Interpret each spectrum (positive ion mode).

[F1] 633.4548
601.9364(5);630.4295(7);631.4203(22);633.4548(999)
The ion is C32H66NaO10+. Another ion of the same compound would help confirm this. RT = 417 s

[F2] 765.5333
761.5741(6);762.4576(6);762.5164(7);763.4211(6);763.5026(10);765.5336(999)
Best ion formula, uncertain: C38H78NaO13+. Another ion of the same compound would help confirm this. RT = 413 s

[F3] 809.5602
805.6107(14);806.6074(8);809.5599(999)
Best ion formula, uncertain: C40H82NaO14+. Another ion of the same compound would help confirm this. RT = 418 s

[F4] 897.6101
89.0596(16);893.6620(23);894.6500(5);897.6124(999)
Best ion formula, uncertain: C44H90NaO16+. Another ion of the same compound would help confirm this. RT = 418 s

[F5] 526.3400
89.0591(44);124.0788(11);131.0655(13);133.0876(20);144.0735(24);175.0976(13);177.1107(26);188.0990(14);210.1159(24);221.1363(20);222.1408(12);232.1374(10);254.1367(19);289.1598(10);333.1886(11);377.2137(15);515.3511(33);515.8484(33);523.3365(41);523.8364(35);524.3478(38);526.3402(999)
By mass alone: 89.0591 C4H9O2+. RT = 414 s

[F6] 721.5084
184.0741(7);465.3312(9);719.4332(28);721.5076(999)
Best ion formula, uncertain: C36H74NaO12+. Another ion of the same compound would help confirm this. RT = 414 s

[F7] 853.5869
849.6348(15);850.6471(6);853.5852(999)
Best ion formula, uncertain: C42H86NaO15+. Another ion of the same compound would help confirm this. RT = 418 s

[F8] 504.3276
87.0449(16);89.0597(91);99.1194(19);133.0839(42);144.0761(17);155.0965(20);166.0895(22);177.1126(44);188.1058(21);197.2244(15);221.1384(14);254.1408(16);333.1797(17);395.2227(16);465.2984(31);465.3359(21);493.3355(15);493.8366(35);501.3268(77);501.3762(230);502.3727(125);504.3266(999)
By mass alone: 144.0761 C5H10N3O2+, 89.0597 C4H9O2+. RT = 415 s

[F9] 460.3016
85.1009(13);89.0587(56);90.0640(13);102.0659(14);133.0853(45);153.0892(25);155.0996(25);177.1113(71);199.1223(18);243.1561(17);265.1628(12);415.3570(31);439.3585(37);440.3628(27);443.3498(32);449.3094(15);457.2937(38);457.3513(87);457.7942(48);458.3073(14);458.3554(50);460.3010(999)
By mass alone: 133.0853 C6H13O3+, 102.0659 C3H8N3O+, 89.0587 C4H9O2+, 85.1009 C6H13+. RT = 417 s

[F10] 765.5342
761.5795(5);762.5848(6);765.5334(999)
Best ion formula, uncertain: C38H78NaO13+. Another ion of the same compound would help confirm this. RT = 419 s

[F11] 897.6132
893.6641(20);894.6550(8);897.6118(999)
Best ion formula, uncertain: C44H90NaO16+. Another ion of the same compound would help confirm this. RT = 417 s

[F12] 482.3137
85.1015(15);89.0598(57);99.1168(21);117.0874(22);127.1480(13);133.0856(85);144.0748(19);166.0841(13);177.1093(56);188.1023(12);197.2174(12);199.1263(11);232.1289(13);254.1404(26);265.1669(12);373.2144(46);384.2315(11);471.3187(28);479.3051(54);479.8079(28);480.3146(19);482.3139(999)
By mass alone: 133.0856 C6H13O3+, 127.1480 C9H19+, 99.1168 C7H15+, 89.0598 C4H9O2+, 85.1015 C6H13+. RT = 416 s

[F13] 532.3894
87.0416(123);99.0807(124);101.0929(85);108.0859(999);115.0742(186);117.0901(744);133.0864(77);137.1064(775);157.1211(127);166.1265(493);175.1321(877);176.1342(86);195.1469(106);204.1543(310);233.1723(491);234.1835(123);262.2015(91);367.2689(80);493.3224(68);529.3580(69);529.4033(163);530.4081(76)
By mass alone: 137.1064 C8H13N2+, 99.0807 C6H11O+. RT = 413 s

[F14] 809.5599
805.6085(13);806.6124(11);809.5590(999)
Best ion formula, uncertain: C40H82NaO14+. Another ion of the same compound would help confirm this. RT = 418 s

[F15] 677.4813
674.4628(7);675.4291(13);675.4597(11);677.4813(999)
Best ion formula, uncertain: C34H70NaO11+. Another ion of the same compound would help confirm this. RT = 414 s
